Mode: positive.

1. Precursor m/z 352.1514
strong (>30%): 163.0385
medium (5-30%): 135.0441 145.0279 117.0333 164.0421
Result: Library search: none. Ranked ion formulas (unconfirmed): C16H22N3O6+ (96% of fragment height). RT = 133 s

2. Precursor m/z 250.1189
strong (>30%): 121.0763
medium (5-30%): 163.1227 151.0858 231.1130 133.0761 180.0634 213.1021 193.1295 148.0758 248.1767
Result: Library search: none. Ranked ion formulas (unconfirmed): C12H16N3O3+ (74% of fragment height). Neutral losses: C5H7NO3 to 121.0763. RT = 83 s

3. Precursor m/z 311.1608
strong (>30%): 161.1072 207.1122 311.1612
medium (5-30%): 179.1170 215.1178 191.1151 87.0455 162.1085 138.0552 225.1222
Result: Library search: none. Ranked ion formulas (unconfirmed): C15H23N2O5+ (69% of fragment height). Neutral losses: C5H8O4 to 179.1170. RT = 113 s

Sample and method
Source: Solanum tuberosum
MS platform: maXis
Preparation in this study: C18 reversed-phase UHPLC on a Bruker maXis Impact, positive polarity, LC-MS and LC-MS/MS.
Run details: method: C18 RP-UHPLC, positive mode, maXis Impact
Title: Food potato 2018
Repository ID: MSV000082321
